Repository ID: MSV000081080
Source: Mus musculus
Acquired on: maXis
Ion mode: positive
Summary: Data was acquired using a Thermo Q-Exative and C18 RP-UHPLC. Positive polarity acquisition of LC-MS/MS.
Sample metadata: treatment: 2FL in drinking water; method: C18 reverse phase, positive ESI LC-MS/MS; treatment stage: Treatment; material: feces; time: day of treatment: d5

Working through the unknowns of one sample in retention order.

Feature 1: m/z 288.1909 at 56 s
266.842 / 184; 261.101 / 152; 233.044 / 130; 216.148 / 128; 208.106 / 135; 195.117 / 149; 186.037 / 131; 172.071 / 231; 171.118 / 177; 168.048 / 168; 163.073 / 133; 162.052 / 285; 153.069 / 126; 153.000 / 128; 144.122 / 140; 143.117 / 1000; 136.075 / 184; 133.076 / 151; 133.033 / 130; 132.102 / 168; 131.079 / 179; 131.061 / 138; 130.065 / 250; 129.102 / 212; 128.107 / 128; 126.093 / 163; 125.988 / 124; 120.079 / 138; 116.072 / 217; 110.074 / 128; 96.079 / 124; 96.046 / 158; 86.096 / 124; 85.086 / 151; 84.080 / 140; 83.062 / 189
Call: Low-mass fragments fit 96.046 C5H6NO+, 86.096 C5H12N+, 84.080 C5H10N+. No formula scored well. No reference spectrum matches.

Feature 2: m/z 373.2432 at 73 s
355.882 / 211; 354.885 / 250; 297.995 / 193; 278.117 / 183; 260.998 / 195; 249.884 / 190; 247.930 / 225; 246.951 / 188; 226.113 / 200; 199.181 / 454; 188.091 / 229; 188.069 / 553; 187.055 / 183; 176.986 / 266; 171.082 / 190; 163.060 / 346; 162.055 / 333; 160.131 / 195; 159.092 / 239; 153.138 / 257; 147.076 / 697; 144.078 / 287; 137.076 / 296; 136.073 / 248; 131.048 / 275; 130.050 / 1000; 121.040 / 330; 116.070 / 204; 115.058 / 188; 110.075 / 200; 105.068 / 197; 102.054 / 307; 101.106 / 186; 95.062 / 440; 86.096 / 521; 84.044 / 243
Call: Low-mass fragments fit 147.076 C5H11N2O3+, 130.050 C5H8NO3+, 116.070 C5H10NO2+, 102.054 C4H8NO2+, 86.096 C5H12N+, 84.044 C4H6NO+. Often a marker: 86.096 (leucine or isoleucine immonium), 84.044 (glutamate or glutamine fragment); isomers are possible. No formula scored well. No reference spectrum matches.

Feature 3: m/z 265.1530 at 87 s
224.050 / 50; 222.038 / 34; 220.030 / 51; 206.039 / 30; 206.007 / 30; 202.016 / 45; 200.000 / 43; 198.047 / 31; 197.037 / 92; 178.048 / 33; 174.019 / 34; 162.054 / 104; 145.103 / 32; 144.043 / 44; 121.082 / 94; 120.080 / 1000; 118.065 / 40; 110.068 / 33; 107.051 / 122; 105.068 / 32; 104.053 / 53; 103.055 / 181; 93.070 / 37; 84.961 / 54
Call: C14H21N2O3+; most likely C14H20N2O3 as [M+H]+. No structure assigned. Likely class: Carboxylic acids and derivatives.
Fragment ions: 103.055 C8H7+; 118.065 C8H8N+; 120.080 C8H10N+; 144.043 C9H6NO+; 162.054 C9H8NO2+

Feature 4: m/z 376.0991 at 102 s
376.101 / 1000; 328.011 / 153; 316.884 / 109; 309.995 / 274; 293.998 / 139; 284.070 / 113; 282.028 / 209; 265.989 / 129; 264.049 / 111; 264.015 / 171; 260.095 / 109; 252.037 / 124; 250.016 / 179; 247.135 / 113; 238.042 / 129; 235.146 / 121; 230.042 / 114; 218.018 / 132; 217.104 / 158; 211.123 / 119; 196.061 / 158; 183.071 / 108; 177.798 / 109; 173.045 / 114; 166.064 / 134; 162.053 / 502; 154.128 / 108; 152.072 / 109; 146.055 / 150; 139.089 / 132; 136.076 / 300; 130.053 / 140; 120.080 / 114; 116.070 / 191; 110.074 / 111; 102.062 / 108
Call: Precursor loses C6H10O4 to 230.042. Low-mass fragments fit 116.070 C5H10NO2+. No formula scored well. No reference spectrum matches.

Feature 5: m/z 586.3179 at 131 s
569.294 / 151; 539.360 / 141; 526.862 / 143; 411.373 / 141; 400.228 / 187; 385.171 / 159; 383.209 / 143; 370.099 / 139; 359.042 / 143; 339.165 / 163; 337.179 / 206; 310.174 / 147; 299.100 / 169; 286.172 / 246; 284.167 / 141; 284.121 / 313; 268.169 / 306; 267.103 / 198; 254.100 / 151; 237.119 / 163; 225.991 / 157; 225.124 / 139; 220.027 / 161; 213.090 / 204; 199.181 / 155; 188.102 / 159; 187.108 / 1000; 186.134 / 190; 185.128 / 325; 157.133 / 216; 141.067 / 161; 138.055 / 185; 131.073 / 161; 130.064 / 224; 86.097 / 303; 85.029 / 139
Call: C25H44N7O9+; most likely C25H43N7O9 as [M+H]+. No structure assigned. A better scan would help confirm this.
Fragment ions: 85.029 C4H5O2+; 86.097 C5H12N+; 130.064 C9H8N+; 138.055 C7H8NO2+; 141.067 C6H9N2O2+; 157.133 C8H17N2O+; 185.128 C9H17N2O2+; 186.134 C7H16N5O+; 187.108 C8H15N2O3+; 199.181 C11H23N2O+; 225.124 C11H17N2O3+; 237.119 C7H17N4O5+; 268.169 C18H22NO+; 284.121 C7H18N5O7+; 284.167 C7H22N7O5+; 286.172 C8H24N5O6+; 370.099 C13H16N5O8+; 569.294 C25H41N6O9+ loss of NH3

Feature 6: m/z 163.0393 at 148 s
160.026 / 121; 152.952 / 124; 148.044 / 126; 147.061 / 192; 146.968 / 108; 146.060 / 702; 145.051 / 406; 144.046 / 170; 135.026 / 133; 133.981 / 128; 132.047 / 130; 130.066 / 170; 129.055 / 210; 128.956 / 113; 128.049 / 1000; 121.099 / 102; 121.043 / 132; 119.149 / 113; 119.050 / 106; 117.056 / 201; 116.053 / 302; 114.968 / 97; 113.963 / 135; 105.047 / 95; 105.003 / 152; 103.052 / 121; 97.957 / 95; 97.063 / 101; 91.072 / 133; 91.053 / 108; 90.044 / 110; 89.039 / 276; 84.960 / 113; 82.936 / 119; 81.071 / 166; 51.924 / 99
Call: The ion is C9H7O3+. Much of the strong signal is not assigned to this ion.

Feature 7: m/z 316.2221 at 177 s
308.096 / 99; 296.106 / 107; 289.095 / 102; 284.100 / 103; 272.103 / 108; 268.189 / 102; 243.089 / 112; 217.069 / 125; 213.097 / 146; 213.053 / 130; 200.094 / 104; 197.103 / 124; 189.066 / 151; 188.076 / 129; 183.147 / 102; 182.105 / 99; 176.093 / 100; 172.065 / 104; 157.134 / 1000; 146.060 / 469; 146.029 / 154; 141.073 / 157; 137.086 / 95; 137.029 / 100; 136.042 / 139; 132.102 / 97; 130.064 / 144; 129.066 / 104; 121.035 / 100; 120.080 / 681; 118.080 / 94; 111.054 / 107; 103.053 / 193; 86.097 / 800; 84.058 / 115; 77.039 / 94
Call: Low-mass fragments fit 86.097 C5H12N+, 77.039 C6H5+. Often a marker: 86.097 (leucine or isoleucine immonium); isomers are possible. No formula scored well. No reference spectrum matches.

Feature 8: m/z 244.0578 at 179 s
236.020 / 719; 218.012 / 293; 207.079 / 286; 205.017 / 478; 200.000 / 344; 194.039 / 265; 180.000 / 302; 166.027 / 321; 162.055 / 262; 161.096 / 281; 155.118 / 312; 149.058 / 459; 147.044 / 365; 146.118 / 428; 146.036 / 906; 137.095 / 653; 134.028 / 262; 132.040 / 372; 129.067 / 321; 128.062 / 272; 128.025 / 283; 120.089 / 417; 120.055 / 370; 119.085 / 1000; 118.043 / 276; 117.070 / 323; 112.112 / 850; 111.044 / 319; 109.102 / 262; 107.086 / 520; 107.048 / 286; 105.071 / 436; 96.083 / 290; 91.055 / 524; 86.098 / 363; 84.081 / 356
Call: Tentative composition C11H11NNaO4+. Another ion of the same compound would help confirm this.

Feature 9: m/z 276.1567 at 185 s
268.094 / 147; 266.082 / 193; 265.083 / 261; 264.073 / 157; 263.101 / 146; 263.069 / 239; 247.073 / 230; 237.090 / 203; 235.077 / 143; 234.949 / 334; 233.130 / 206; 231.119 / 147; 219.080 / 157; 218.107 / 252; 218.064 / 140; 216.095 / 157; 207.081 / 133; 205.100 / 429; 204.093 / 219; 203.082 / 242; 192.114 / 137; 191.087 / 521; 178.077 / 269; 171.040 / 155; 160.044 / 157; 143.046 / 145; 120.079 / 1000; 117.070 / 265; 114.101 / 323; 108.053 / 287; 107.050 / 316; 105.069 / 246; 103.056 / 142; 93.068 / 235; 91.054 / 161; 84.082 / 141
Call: Low-mass fragments fit 91.054 C7H7+, 84.082 C5H10N+. Often a marker: 91.054 (benzyl or tropylium); isomers are possible. No formula scored well. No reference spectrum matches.

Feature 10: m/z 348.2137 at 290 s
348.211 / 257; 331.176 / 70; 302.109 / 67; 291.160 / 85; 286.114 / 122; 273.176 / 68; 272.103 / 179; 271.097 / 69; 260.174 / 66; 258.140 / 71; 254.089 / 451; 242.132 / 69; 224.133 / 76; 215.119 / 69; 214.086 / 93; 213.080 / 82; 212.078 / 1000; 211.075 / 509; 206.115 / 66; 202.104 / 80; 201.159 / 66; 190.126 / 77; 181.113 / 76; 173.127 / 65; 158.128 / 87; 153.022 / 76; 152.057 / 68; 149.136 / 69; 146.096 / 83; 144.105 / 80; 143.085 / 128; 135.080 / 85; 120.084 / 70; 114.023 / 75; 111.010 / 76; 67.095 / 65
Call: Tentative composition C18H31NNaO4+. Another ion of the same compound would help confirm this. Much of the strong signal is not assigned to this ion.

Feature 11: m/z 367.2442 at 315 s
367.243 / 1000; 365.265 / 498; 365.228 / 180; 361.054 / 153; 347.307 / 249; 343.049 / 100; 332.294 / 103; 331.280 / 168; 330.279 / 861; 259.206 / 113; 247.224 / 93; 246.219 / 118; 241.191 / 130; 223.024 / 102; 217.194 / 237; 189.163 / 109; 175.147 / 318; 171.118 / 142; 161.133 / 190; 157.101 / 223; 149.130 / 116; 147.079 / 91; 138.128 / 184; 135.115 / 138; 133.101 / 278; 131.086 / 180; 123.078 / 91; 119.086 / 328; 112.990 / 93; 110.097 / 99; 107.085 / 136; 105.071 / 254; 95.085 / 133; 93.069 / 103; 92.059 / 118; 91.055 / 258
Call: Low-mass fragments fit 171.118 C13H15+, 161.133 C12H17+, 138.128 C9H16N+, 131.086 C10H11+, 119.086 C9H11+, 110.097 C7H12N+, 105.071 C8H9+, 95.085 C7H11+, 91.055 C7H7+. Often a marker: 91.055 (benzyl or tropylium); isomers are possible. No formula scored well. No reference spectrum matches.

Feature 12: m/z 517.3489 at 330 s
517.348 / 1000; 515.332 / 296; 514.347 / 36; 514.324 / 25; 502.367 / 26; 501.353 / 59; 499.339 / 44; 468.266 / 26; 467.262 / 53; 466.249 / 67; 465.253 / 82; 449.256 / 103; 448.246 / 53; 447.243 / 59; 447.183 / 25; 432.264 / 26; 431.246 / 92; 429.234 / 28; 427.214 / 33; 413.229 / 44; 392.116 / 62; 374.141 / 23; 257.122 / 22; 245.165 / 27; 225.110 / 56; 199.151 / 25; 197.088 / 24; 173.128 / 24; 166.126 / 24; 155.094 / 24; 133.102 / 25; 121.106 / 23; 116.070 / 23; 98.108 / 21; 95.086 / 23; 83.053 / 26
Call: Precursor loses H2O to 499.339. Low-mass fragments fit 133.102 C10H13+, 116.070 C5H10NO2+, 95.086 C7H11+. No formula scored well. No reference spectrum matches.

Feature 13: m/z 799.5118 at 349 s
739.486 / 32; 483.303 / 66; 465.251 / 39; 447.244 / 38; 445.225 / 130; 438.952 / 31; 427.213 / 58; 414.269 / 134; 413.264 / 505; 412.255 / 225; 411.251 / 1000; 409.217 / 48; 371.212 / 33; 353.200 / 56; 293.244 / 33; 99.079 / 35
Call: Tentative composition C48H72NaO8+.
Fragment ions: 413.264 C24H38NaO4+; 427.213 C25H31O6+; 445.225 C25H33O7+

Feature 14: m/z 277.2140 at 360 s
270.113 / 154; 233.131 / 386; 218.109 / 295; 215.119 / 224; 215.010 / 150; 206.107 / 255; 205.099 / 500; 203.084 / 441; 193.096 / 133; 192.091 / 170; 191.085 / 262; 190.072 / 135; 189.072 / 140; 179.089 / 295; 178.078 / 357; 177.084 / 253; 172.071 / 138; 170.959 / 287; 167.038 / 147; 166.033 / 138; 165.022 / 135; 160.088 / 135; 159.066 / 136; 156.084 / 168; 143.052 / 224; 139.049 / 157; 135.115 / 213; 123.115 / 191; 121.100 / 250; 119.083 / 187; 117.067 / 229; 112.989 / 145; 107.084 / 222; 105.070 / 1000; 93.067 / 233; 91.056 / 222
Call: Tentative composition C18H29O2+. A better scan would help confirm this. Much of the strong signal is not assigned to this ion.

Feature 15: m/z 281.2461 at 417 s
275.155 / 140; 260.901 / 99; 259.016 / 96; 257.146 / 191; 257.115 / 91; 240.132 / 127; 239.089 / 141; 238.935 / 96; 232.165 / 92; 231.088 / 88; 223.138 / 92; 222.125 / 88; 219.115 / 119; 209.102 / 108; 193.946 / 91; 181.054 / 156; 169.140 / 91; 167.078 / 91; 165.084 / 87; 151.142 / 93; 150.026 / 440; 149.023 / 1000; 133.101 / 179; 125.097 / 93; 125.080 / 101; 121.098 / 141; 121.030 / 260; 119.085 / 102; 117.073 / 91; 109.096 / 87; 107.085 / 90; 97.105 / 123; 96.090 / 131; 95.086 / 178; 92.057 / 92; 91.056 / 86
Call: Tentative composition C18H33O2+. A better scan would help confirm this. Much of the strong signal is not assigned to this ion.

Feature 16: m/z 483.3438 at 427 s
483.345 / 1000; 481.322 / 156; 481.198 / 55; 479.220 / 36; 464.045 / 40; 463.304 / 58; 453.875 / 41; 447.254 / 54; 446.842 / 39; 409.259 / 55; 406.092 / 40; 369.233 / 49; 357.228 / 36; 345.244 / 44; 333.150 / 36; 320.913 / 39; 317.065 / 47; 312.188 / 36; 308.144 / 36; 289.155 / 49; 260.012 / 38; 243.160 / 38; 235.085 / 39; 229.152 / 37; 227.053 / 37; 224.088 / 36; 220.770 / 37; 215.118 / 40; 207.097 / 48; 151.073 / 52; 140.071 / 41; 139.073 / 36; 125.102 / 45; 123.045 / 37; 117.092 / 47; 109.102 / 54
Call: Low-mass fragments fit 117.092 C6H13O2+, 109.102 C8H13+. No formula scored well. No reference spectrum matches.
